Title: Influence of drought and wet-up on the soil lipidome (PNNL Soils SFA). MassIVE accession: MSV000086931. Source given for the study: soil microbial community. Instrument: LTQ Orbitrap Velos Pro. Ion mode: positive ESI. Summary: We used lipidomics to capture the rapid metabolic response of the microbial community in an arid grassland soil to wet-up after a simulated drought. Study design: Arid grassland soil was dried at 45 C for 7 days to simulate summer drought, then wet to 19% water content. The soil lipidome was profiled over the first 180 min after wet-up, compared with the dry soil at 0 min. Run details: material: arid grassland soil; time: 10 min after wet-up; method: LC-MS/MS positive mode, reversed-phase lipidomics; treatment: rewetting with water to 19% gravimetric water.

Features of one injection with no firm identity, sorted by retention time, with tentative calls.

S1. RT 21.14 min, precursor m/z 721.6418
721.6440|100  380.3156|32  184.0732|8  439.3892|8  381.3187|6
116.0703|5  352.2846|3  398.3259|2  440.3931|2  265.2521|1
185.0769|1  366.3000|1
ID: Fragments with one fitting formula: 116.0703 C5H10NO2+. Tentative formulas, best first: C44H85N2O5+ (78% of fragment height).

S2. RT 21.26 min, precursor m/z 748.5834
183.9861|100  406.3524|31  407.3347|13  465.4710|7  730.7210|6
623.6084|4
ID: Ion formula C41H83NO8P+; adduct and structure open. A better scan would help confirm this.

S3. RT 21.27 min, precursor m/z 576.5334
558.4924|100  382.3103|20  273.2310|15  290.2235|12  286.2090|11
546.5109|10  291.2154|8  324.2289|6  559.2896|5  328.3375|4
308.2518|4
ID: Ion formula C37H70NO3+; adduct and structure open. A better scan would help confirm this. Some main peaks are unassigned, so the spectrum may be mixed.

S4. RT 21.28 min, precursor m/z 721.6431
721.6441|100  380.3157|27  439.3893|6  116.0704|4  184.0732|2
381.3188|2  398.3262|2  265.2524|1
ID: Tentative formulas, best first: C44H85N2O5+ (92% of fragment height). Assuming C44H85N2O5+: assigned ions: 439.3893 C26H51N2O3+, 398.3262 C23H44NO4+, 380.3157 C23H42NO3+, 265.2524 C18H33O+, 116.0704 C5H10NO2+.

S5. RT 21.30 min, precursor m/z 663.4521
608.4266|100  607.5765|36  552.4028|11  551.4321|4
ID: Ion formula C42H64O4P+; adduct and structure open. A better scan would help confirm this.

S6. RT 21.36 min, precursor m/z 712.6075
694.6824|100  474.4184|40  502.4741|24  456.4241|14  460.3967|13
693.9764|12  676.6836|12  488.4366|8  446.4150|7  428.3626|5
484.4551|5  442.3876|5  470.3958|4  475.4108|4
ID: Ion formula C42H82NO7+; adduct and structure open. A better scan would help confirm this.

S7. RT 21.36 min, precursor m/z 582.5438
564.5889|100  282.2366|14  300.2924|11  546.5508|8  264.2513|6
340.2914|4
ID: Ion formula C36H72NO4+; adduct and structure open. A better scan would help confirm this. Some main peaks are unassigned, so the spectrum may be mixed.

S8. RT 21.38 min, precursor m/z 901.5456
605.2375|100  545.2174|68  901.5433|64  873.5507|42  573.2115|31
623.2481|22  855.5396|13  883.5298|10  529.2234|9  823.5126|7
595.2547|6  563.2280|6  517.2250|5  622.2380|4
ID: Ion formula probably C55H73N4O7+. Estimated probability 0.64.
Peak formulas, by exact mass: m/z 545.2174 C33H29N4O4+; m/z 563.2280 C33H31N4O5+; m/z 573.2115 C34H29N4O5+; m/z 595.2547 C34H35N4O6+; m/z 605.2375 C35H33N4O6+; m/z 623.2481 C35H35N4O7+; m/z 823.5126 C53H67N4O4+ (loss of C2H6O3); m/z 855.5396 C54H71N4O5+ (loss of CH2O2); m/z 873.5507 C54H73N4O6+ (loss of CO); m/z 901.5433 precursor
Structure candidates for C55H72N4O7 [M+H]+, most likely first: C=Cc1c(C)c2cc3nc(c4c5[nH]c(cc6nc(cc1[nH]2)C(C=O)=C6CC)c(C)c5C(=O)C4(O)C(=O)OC)C(CCC(=O)OCC=C(C)CCCC(C)CCCC(C)CCCC(C)C)C3C 0.43; not listed 0.57

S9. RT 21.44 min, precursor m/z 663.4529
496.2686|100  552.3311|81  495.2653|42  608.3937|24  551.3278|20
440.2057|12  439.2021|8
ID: Ion formula C42H64O4P+; adduct and structure open.

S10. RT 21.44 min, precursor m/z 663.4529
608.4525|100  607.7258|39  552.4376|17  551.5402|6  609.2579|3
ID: Ion formula C42H64O4P+; adduct and structure open. A better scan would help confirm this. Some main peaks are unassigned, so the spectrum may be mixed.

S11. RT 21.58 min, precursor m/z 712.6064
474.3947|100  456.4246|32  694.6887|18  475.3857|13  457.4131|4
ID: Ion formula C42H82NO7+; adduct and structure open. A better scan would help confirm this.

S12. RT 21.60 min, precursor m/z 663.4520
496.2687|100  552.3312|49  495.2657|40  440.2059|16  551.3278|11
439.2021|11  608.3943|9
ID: Ion formula C42H64O4P+; adduct and structure open. Some main peaks are unassigned, so the spectrum may be mixed.

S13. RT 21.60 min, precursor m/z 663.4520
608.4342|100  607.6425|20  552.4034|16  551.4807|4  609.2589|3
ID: [M+H]+ of C42H63O4P; best candidate, uncertain: Tris(2,4-di-tert-butylphenyl)phosphate, CC(C)(C)c1ccc(OP(=O)(Oc2ccc(C(C)(C)C)cc2C(C)(C)C)Oc2ccc(C(C)(C)C)cc2C(C)(C)C)c(C(C)(C)C)c1. A better scan would help confirm this. Estimated probability 0.61.
Peak formulas, by exact mass: m/z 608.4342 C39H61O3P+•
Structure candidates for C42H63O4P [M+H]+, most likely first: Tris(2,4-di-tert-butylphenyl)phosphate, CC(C)(C)c1ccc(OP(=O)(Oc2ccc(C(C)(C)C)cc2C(C)(C)C)Oc2ccc(C(C)(C)C)cc2C(C)(C)C)c(C(C)(C)C)c1 0.61; tris(3,5-ditert-butylphenyl) phosphate, CC(C)(C)c1cc(OP(=O)(Oc2cc(C(C)(C)C)cc(C(C)(C)C)c2)Oc2cc(C(C)(C)C)cc(C(C)(C)C)c2)cc(C(C)(C)C)c1 0.03; not listed 0.36

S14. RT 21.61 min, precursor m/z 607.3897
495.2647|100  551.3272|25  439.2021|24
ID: Likely formula C38H55O4P ([M+H]+, ion C38H56O4P+). Class: Organic phosphoric acids and derivatives. Estimated probability 0.88.
Peak formulas, by exact mass: m/z 439.2021 C26H32O4P+; m/z 495.2647 C30H40O4P+; m/z 551.3272 C34H48O4P+ (loss of C4H8)
Structure candidates for C38H55O4P [M+H]+, most likely first: CC(C)(C)c1ccc(OP(=O)(Oc2ccc(C(C)(C)C)cc2C(C)(C)C)Oc2ccc(C(C)(C)C)cc2C(C)(C)C)cc1 (in silico) 0.16; (2-tert-butylphenyl) bis(2,4-ditert-butylphenyl) phosphate, CC(C)(C)c1ccc(OP(=O)(Oc2ccccc2C(C)(C)C)Oc2ccc(C(C)(C)C)cc2C(C)(C)C)c(C(C)(C)C)c1 0.04; not listed 0.80

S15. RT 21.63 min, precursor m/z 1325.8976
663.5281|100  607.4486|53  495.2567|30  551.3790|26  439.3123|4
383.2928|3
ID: Ion formula C84H127O8P2+; adduct and structure open. Another ion of the same compound would help confirm this. Some main peaks are unassigned, so the spectrum may be mixed.

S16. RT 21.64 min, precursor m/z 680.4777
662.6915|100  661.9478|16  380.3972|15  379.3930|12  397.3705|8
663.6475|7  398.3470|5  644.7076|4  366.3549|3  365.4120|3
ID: Ion formula probably C42H67NO4P+. Another ion of the same compound would help confirm this. Some main peaks are unassigned, so the spectrum may be mixed.

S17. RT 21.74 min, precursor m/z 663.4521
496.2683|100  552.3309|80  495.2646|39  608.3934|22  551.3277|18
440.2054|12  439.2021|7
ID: Ion formula C42H64O4P+; adduct and structure open.

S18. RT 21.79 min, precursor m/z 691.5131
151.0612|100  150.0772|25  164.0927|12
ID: Fragments with one fitting formula: 164.0927 C7H10N5+, 151.0612 C6H7N4O+, 150.0772 C6H8N5+.

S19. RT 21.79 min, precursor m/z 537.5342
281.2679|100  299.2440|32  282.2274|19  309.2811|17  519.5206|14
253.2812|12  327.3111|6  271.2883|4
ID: Ion formula C34H69N2O2+; adduct and structure open. A better scan would help confirm this. Some main peaks are unassigned, so the spectrum may be mixed.

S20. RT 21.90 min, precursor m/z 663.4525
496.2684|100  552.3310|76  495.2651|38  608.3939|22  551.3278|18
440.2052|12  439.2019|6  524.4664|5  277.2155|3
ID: Ion formula C42H64O4P+; adduct and structure open.

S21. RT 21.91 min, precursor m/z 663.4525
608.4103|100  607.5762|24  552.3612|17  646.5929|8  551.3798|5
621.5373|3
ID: [M+H]+ of C42H63O4P, probably Tris(2,4-di-tert-butylphenyl)phosphate, CC(C)(C)c1ccc(OP(=O)(Oc2ccc(C(C)(C)C)cc2C(C)(C)C)Oc2ccc(C(C)(C)C)cc2C(C)(C)C)c(C(C)(C)C)c1. A better scan would help confirm this. Estimated probability 0.77.
Structure candidates for C42H63O4P [M+H]+, most likely first: Tris(2,4-di-tert-butylphenyl)phosphate, CC(C)(C)c1ccc(OP(=O)(Oc2ccc(C(C)(C)C)cc2C(C)(C)C)Oc2ccc(C(C)(C)C)cc2C(C)(C)C)c(C(C)(C)C)c1 0.77; not listed 0.23

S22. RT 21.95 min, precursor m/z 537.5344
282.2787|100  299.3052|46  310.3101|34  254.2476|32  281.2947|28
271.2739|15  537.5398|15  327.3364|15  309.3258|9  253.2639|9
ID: [M+H]+ of C34H68N2O2; a weak lead is N-[2-(hexadecanoylamino)ethyl]hexadecanamide, CCCCCCCCCCCCCCCC(=O)NCCNC(=O)CCCCCCCCCCCCCCC or something close to it. Estimated probability 0.57.
Peak formulas, by exact mass: m/z 253.2639 C16H33N2+; m/z 254.2476 C16H32NO+; m/z 271.2739 C16H35N2O+; m/z 281.2947 C18H37N2+; m/z 282.2787 C18H36NO+; m/z 299.3052 C18H39N2O+; m/z 309.3258 C20H41N2+; m/z 310.3101 C20H40NO+; m/z 327.3364 C20H43N2O+; m/z 537.5398 precursor
Structure candidates for C34H68N2O2 [M+H]+, most likely first: N-[2-(hexadecanoylamino)ethyl]hexadecanamide, CCCCCCCCCCCCCCCC(=O)NCCNC(=O)CCCCCCCCCCCCCCC 0.57; CCCCCCCCCCCCCCCCCC(=O)NCCNC(=O)CCCCCCCCCCCCC (in silico) 0.04; not listed 0.39

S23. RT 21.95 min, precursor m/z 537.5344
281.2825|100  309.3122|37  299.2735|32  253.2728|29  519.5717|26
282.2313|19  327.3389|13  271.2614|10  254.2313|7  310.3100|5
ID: Ion formula probably C34H69N2O2+.

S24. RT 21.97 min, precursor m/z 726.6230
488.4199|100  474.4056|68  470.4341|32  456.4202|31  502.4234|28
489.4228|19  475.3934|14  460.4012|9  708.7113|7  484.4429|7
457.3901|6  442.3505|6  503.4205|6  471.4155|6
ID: Ion formula C43H84NO7+; adduct and structure open. A better scan would help confirm this.

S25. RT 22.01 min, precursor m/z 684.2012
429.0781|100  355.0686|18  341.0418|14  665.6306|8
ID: Likely siloxane background ion. A better scan would help confirm this. Estimated probability 0.93.

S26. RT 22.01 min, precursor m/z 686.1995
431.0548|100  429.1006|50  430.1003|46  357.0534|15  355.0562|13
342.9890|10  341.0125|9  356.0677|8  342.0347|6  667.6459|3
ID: Likely siloxane background ion. A better scan would help confirm this. Estimated probability 0.93.

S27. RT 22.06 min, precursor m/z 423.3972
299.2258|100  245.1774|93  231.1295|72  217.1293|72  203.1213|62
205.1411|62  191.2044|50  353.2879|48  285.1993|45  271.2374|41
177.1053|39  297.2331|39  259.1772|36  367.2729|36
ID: Ion formula probably C31H51+. A better scan would help confirm this. Some main peaks are unassigned, so the spectrum may be mixed.

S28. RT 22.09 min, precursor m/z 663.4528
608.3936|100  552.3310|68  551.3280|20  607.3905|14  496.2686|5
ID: Likely formula C42H63O4P ([M+H]+, ion C42H64O4P+).

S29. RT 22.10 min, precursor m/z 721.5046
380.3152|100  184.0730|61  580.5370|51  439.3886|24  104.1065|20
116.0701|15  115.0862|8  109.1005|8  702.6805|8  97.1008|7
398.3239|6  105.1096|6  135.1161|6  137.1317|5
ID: Fragments with one fitting formula: 137.1317 C10H17+, 135.1161 C10H15+, 116.0701 C5H10NO2+, 115.0862 C5H11N2O+, 109.1005 C8H13+, 104.1065 C5H14NO+, 97.1008 C7H13+.
